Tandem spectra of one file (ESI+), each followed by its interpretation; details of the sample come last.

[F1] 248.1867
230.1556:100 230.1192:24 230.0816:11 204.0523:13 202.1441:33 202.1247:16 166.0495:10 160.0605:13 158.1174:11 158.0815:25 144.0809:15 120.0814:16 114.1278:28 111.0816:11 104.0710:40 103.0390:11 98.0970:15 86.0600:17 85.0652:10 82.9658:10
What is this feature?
Ion formula C12H26NO4+; adduct and structure open. A better scan would help confirm this. Retention 0.7 min.

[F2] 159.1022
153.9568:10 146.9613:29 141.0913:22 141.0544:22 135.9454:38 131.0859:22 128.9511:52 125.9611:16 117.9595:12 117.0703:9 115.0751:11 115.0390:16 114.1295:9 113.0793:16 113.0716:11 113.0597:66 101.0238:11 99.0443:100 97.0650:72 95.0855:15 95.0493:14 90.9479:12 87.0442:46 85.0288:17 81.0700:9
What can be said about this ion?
Likely formula C8H14O3 ([M+H]+, ion C8H15O3+). Retention 0.7 min.
Peak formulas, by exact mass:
  81.0700: C6H9+ (loss of C2H6O3)
  85.0288: C4H5O2+ (loss of C4H10O)
  87.0442: C4H7O2+ (loss of C4H8O)
  95.0493: C6H7O+ (loss of C2H8O2)
  95.0855: C7H11+ (loss of CH2O2 + H2O)
  97.0650: C6H9O+ (loss of C2H6O2)
  99.0443: C5H7O2+ (loss of C3H8O)
  101.0238: C4H5O3+ (loss of C4H10)
  113.0597: C6H9O2+ (loss of C2H6O)
  115.0390: C5H7O3+ (loss of C3H8)
  115.0751: C6H11O2+ (loss of C2H4O)
  141.0913: C8H13O2+ (loss of H2O)

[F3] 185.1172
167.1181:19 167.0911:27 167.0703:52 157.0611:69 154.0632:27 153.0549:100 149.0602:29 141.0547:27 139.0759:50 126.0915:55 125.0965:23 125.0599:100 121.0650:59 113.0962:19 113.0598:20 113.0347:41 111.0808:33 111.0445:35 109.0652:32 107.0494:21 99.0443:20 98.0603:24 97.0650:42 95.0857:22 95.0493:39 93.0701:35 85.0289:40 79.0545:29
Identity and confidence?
Likely formula C10H16O3 ([M+H]+, ion C10H17O3+). A better scan would help confirm this. Retention 0.6 min.
Peak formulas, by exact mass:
  79.0545: C6H7+ (loss of C4H10O3)
  85.0289: C4H5O2+ (loss of C6H12O)
  93.0701: C7H9+ (loss of C3H8O3)
  95.0493: C6H7O+ (loss of C4H10O2)
  95.0857: C7H11+ (loss of C3H6O3)
  97.0650: C6H9O+ (loss of C4H8O2)
  99.0443: C5H7O2+ (loss of C5H10O)
  107.0494: C7H7O+ (loss of C3H10O2)
  109.0652: C7H9O+ (loss of C3H8O2)
  111.0445: C6H7O2+ (loss of C4H10O)
  111.0808: C7H11O+ (loss of C3H6O2)
  113.0598: C6H9O2+ (loss of C4H8O)
  113.0962: C7H13O+ (loss of C3H4O2)
  121.0650: C8H9O+ (loss of C2H8O2)
  125.0599: C7H9O2+ (loss of C3H8O)
  139.0759: C8H11O2+ (loss of C2H6O)
  141.0547: C7H9O3+ (loss of C3H8)

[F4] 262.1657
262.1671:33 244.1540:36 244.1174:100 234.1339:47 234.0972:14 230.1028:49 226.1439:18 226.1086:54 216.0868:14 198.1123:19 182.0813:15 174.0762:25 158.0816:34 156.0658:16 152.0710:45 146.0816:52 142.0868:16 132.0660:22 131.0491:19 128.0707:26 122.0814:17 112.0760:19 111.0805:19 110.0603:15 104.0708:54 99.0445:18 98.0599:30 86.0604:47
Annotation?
Best ion formula, uncertain: C12H24NO5+. Retention 0.6 min.
Peak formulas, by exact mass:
  86.0604: C4H8NO+ (loss of C8H16O4)
  98.0599: C5H8NO+ (loss of C7H16O4)
  99.0445: C5H7O2+ (loss of C7H17NO3)
  104.0708: C4H10NO2+ (loss of C8H14O3)
  110.0603: C6H8NO+ (loss of C6H16O4)
  111.0805: C7H11O+ (loss of C5H13NO4)
  112.0760: C6H10NO+ (loss of C6H14O4)
  122.0814: C4H12NO3+ (loss of C8H12O2)
  128.0707: C6H10NO2+ (loss of C6H14O3)
  131.0491: C9H7O+ (loss of C3H17NO4)
  132.0660: C5H10NO3+ (loss of C7H14O2)
  142.0868: C7H12NO2+ (loss of C5H12O3)
  146.0816: C6H12NO3+ (loss of C6H12O2)
  158.0816: C7H12NO3+ (loss of C5H12O2)
  174.0762: C7H12NO4+ (loss of C5H12O)
  182.0813: C9H12NO3+ (loss of C3H12O2)
  198.1123: C10H16NO3+ (loss of C2H8O2)
  226.1439: C12H20NO3+ (loss of 2 H2O)
  234.1339: C10H20NO5+ (loss of C2H4)
  244.1540: C12H22NO4+ (loss of H2O)
  262.1671: C12H24NO5+ precursor

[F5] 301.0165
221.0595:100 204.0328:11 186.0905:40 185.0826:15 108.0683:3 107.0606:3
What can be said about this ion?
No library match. Ranked ion formulas (unconfirmed): C10H10ClN4O3S+ (score 0.40, explains 92%). Neutral losses: SO3 to 221.0595. Retention 0.7 min.

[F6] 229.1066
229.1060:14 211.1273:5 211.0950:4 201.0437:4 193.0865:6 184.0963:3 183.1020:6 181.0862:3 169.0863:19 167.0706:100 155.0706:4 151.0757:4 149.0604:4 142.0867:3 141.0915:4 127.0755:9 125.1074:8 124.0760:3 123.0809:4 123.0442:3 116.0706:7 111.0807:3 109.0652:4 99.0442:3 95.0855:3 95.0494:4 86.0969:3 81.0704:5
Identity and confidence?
Best ion formula, uncertain: C11H17O5+. A better scan would help confirm this. Retention 0.7 min.
Chance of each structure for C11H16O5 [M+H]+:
  3-(4-hydroxy-3,5-dimethoxyphenyl)propane-1,2-diol, COc1cc(CC(O)CO)cc(OC)c1O, p=28%
  something else, p=72%
Peak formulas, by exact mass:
  81.0704: C6H9+ (loss of C5H8O5)
  95.0494: C6H7O+ (loss of C5H10O4)
  109.0652: C7H9O+ (loss of C4H8O4)
  127.0755: C7H11O2+ (loss of C4H6O3)
  149.0604: C9H9O2+ (loss of C2H8O3)
  167.0706: C9H11O3+ (loss of C2H6O2)
  169.0863: C9H13O3+ (loss of C2H4O2)
  183.1020: C10H15O3+ (loss of CH2O2)
  193.0865: C11H13O3+ (loss of 2 H2O)
  229.1060: C11H17O5+ precursor

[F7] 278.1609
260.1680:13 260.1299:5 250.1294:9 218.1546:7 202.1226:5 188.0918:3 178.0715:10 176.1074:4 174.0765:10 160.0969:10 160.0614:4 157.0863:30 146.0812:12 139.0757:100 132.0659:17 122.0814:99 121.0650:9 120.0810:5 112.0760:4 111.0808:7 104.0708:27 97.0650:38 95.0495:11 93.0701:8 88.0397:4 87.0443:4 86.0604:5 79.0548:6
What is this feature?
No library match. Ranked ion formulas (unconfirmed): C12H24NO6+ (score 0.65, explains 90%). If C12H24NO6+: assigned ions: 250.1294 C10H20NO6+, 178.0715 C6H12NO5+, 174.0765 C7H12NO4+, 160.0969 C7H14NO3+, 160.0614 C6H10NO4+, 157.0863 C8H13O3+, 139.0757 C8H11O2+, 121.0650 C8H9O+, 111.0808 C7H11O+, 97.0650 C6H9O+, 95.0495 C6H7O+, 93.0701 C7H9+, 79.0548 C6H7+. Retention 0.7 min.

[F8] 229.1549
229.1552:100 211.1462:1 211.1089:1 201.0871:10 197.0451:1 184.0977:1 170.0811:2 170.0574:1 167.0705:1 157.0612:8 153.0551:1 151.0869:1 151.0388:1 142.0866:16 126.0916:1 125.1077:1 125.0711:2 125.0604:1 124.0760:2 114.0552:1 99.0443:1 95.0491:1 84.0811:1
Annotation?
Best ion formula, uncertain: C11H21N2O3+. Retention 0.5 min.
Peak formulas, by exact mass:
  95.0491: C6H7O+ (loss of C5H14N2O2)
  99.0443: C5H7O2+ (loss of C6H14N2O)
  114.0552: C5H8NO2+ (loss of C6H13NO)
  124.0760: C7H10NO+ (loss of C4H11NO2)
  125.0604: C7H9O2+ (loss of C4H12N2O)
  125.0711: C6H9N2O+ (loss of C5H12O2)
  126.0916: C7H12NO+ (loss of C4H9NO2)
  142.0866: C7H12NO2+ (loss of C4H9NO)
  157.0612: C6H9N2O3+ (loss of C5H12)
  170.0811: C8H12NO3+ (loss of C3H9N)
  229.1552: C11H21N2O3+ precursor

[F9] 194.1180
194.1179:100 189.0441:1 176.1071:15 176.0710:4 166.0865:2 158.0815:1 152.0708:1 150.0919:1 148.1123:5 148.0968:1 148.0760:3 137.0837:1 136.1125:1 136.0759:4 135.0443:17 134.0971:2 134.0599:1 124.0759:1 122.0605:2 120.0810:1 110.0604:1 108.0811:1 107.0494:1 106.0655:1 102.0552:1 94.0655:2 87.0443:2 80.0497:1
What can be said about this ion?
Ion formula C11H16NO2+; adduct and structure open. A better scan would help confirm this. Retention 0.6 min.
Peak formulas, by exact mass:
  80.0497: C5H6N+ (loss of C6H10O2)
  87.0443: C4H7O2+ (loss of C7H9N)
  94.0655: C6H8N+ (loss of C5H8O2)
  102.0552: C4H8NO2+ (loss of C7H8)
  106.0655: C7H8N+ (loss of C4H8O2)
  107.0494: C7H7O+ (loss of C4H9NO)
  108.0811: C7H10N+ (loss of C4H6O2)
  110.0604: C6H8NO+ (loss of C5H8O)
  120.0810: C8H10N+ (loss of C3H6O2)
  122.0605: C7H8NO+ (loss of C4H8O)
  124.0759: C7H10NO+ (loss of C4H6O)
  134.0599: C8H8NO+ (loss of C3H8O)
  134.0971: C9H12N+ (loss of C2H4O2)
  135.0443: C8H7O2+ (loss of C3H9N)
  136.0759: C8H10NO+ (loss of C3H6O)
  136.1125: C9H14N+ (loss of C2H2O2)
  148.0760: C9H10NO+ (loss of C2H6O)
  148.1123: C10H14N+ (loss of CH2O2)
  150.0919: C9H12NO+ (loss of C2H4O)
  152.0708: C8H10NO2+ (loss of C3H6)
  166.0865: C9H12NO2+ (loss of C2H4)
  176.1071: C11H14NO+ (loss of H2O)
  194.1179: C11H16NO2+ precursor

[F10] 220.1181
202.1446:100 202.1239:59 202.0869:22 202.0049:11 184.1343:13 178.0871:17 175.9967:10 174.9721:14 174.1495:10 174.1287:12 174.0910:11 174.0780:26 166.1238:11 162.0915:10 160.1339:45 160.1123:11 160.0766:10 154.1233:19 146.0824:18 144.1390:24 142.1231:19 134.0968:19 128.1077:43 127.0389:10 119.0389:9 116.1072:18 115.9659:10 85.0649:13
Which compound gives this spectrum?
Ion formula C9H18NO5+; adduct and structure open. A better scan would help confirm this. Retention 0.7 min.

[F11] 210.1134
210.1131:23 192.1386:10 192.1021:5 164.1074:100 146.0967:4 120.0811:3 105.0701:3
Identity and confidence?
Tentatively 2-(2-hydroxyethylamino)-3-phenylpropanoic acid, O=C(O)C(Cc1ccccc1)NCCO (C11H15NO3, [M+H]+). Likely class: Carboxylic acids and derivatives. Retention 0.5 min.
Chance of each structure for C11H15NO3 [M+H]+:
  2-(2-hydroxyethylamino)-3-phenylpropanoic acid, O=C(O)C(Cc1ccccc1)NCCO, p=68%
  something else, p=32%
Peak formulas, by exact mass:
  146.0967: C10H12N+ (loss of CH2O2 + H2O)
  164.1074: C10H14NO+ (loss of CH2O2)
  192.1021: C11H14NO2+ (loss of H2O)
  210.1131: C11H16NO3+ precursor

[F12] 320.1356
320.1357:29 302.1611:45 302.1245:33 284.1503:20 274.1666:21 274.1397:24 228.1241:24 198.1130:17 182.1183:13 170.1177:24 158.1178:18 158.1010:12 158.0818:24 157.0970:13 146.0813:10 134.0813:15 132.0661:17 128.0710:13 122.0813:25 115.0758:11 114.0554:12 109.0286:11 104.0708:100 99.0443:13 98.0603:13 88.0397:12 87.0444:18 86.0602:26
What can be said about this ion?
Best ion formula, uncertain: C13H22NO8+. A better scan would help confirm this. Retention 0.5 min.
Peak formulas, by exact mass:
  87.0444: C4H7O2+
  99.0443: C5H7O2+
  109.0286: C6H5O2+
  115.0758: C6H11O2+
  158.0818: C7H12NO3+ (loss of C6H10O5)
  158.1178: C8H16NO2+ (loss of C5H6O6)
  170.1177: C9H16NO2+ (loss of C4H6O6)
  182.1183: C10H16NO2+ (loss of C3H6O6)
  198.1130: C10H16NO3+ (loss of C3H6O5)
  228.1241: C11H18NO4+ (loss of C2H4O4)
  302.1245: C13H20NO7+ (loss of H2O)
  320.1357: C13H22NO8+ precursor

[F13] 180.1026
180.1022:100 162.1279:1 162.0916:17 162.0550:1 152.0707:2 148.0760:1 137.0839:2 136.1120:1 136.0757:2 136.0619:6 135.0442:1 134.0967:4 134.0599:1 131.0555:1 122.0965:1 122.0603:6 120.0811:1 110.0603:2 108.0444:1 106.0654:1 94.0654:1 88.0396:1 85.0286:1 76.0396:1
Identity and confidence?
Likely formula C10H13NO2 ([M+H]+, ion C10H14NO2+). Retention 0.5 min.
Chance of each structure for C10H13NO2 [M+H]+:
  Maltoxazine, O=C1CCC2=C1N1CCCC1OC2, p=6%
  CC(O)=C1CC(=O)C2=C1CCCN2, p=4%
  something else, p=90%
Peak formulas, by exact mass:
  88.0396: C3H6NO2+ (loss of C7H8)
  108.0444: C6H6NO+ (loss of C4H8O)
  110.0603: C6H8NO+ (loss of C4H6O)
  120.0811: C8H10N+ (loss of C2H4O2)
  122.0603: C7H8NO+ (loss of C3H6O)
  134.0599: C8H8NO+ (loss of C2H6O)
  134.0967: C9H12N+ (loss of CH2O2)
  135.0442: C8H7O2+ (loss of C2H7N)
  136.0757: C8H10NO+ (loss of C2H4O)
  136.1120: C9H14N+ (loss of CO2)
  137.0839: C8H11NO+•
  152.0707: C8H10NO2+ (loss of C2H4)
  162.0916: C10H12NO+ (loss of H2O)
  180.1022: C10H14NO2+ precursor

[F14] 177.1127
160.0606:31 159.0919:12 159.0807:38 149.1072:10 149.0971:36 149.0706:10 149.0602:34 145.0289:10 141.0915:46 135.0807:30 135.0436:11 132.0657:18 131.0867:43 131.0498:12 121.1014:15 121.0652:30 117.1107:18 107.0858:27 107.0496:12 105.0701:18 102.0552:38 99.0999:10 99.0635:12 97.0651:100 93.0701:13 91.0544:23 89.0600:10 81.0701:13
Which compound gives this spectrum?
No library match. No confident formula. Neutral losses: 2 H2O to 141.0915. Small ions: 149.1072 C9H13N2+, 132.0657 C5H10NO3+, 102.0552 C4H8NO2+, 89.0600 C4H9O2+. Retention 0.6 min.

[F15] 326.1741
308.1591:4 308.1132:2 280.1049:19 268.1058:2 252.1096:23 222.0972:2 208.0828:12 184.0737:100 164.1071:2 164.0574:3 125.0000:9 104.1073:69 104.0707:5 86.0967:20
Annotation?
Likely formula C13H28NO6P ([M+H]+, ion C13H29NO6P+). Retention 0.5 min.
Peak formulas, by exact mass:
  86.0967: C5H12N+
  104.0707: C4H10NO2+
  104.1073: C5H14NO+
  125.0000: C2H6O4P+
  184.0737: C5H15NO4P+ (loss of C8H14O2)

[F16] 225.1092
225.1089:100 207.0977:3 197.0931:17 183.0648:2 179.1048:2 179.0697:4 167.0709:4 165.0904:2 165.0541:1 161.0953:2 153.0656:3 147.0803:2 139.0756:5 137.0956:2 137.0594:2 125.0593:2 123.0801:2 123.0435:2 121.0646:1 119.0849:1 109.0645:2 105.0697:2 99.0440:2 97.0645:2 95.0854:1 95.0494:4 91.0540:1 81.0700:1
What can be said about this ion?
Best ion formula, uncertain: C10H18NaO4+. A better scan would help confirm this. Retention 0.6 min.

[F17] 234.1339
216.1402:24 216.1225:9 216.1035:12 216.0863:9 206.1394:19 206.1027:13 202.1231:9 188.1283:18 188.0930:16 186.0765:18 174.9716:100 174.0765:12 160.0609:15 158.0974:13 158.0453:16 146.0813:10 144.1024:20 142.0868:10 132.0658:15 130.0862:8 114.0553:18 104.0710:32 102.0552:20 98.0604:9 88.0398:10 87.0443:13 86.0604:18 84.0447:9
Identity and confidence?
Likely formula C10H19NO5 ([M+H]+, ion C10H20NO5+). A better scan would help confirm this. Retention 0.5 min.
Chance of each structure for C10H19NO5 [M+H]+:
  Hopantenic acid, CC(C)(CO)C(O)C(=O)NCCCC(=O)O, p=9%
  CC(O)C(NC(=O)CCCCCO)C(=O)O (in silico), p=5%
  something else, p=86%
Peak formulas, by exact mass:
  84.0447: C4H6NO+ (loss of C6H14O4)
  86.0604: C4H8NO+ (loss of C6H12O4)
  87.0443: C4H7O2+ (loss of C6H13NO3)
  88.0398: C3H6NO2+ (loss of C7H14O3)
  98.0604: C5H8NO+ (loss of C5H12O4)
  102.0552: C4H8NO2+ (loss of C6H12O3)
  104.0710: C4H10NO2+ (loss of C6H10O3)
  114.0553: C5H8NO2+ (loss of C5H12O3)
  130.0862: C6H12NO2+ (loss of C4H8O3)
  132.0658: C5H10NO3+ (loss of C5H10O2)
  142.0868: C7H12NO2+ (loss of C3H8O3)
  144.1024: C7H14NO2+ (loss of C3H6O3)
  146.0813: C6H12NO3+ (loss of C4H8O2)
  160.0609: C6H10NO4+ (loss of C4H10O)
  174.0765: C7H12NO4+ (loss of C3H8O)
  186.0765: C8H12NO4+ (loss of C2H8O)
  188.0930: C8H14NO4+ (loss of C2H6O)
  188.1283: C9H18NO3+ (loss of CH2O2)
  206.1027: C8H16NO5+ (loss of C2H4)
  206.1394: C9H20NO4+ (loss of CO)
  216.1225: C10H18NO4+ (loss of H2O)

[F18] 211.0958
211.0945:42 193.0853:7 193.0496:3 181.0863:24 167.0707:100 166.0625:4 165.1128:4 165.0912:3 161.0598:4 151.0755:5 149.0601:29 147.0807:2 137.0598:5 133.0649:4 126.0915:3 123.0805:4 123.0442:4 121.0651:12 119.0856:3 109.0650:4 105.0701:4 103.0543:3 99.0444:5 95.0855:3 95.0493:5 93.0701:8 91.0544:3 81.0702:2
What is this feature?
Best ion formula, uncertain: C11H15O4+. A better scan would help confirm this. Retention 0.7 min.
Peak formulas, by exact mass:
  93.0701: C7H9+ (loss of C4H6O4)
  95.0493: C6H7O+ (loss of C5H8O3)
  99.0444: C5H7O2+ (loss of C6H8O2)
  105.0701: C8H9+ (loss of C3H6O4)
  121.0651: C8H9O+ (loss of C3H6O3)
  123.0442: C7H7O2+ (loss of C4H8O2)
  137.0598: C8H9O2+ (loss of C3H6O2)
  149.0601: C9H9O2+ (loss of C2H6O2)
  151.0755: C9H11O2+ (loss of C2H4O2)
  167.0707: C9H11O3+ (loss of C2H4O)
  181.0863: C10H13O3+ (loss of CH2O)
  193.0853: C11H13O3+ (loss of H2O)
  211.0945: C11H15O4+ precursor

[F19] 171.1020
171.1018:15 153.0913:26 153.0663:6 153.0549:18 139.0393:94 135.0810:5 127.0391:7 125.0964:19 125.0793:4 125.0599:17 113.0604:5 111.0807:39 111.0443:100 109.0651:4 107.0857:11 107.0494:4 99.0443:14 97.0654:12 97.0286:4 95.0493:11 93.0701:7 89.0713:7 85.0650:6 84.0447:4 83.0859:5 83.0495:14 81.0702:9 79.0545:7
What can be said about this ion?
Likely formula C9H14O3 ([M+H]+, ion C9H15O3+). Retention 0.6 min.
Peak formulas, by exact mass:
  79.0545: C6H7+ (loss of C3H8O3)
  81.0702: C6H9+ (loss of C3H6O3)
  83.0495: C5H7O+ (loss of C4H8O2)
  83.0859: C6H11+ (loss of C3H4O3)
  85.0650: C5H9O+ (loss of C4H6O2)
  93.0701: C7H9+ (loss of C2H6O3)
  95.0493: C6H7O+ (loss of C3H8O2)
  97.0286: C5H5O2+ (loss of C4H10O)
  97.0654: C6H9O+ (loss of C3H6O2)
  99.0443: C5H7O2+ (loss of C4H8O)
  107.0494: C7H7O+ (loss of C2H8O2)
  107.0857: C8H11+ (loss of CH2O2 + H2O)
  109.0651: C7H9O+ (loss of C2H6O2)
  111.0443: C6H7O2+ (loss of C3H8O)
  111.0807: C7H11O+ (loss of C2H4O2)
  113.0604: C6H9O2+ (loss of C3H6O)
  125.0599: C7H9O2+ (loss of C2H6O)
  127.0391: C6H7O3+ (loss of C3H8)
  153.0913: C9H13O2+ (loss of H2O)
  171.1018: C9H15O3+ precursor

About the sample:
Species named by the depositors: Homo sapiens
Instrument: Q Exactive
Material: surface swab
Setting: house
Extract: ethanol
Dataset: Homechem LCMS data
Keywords: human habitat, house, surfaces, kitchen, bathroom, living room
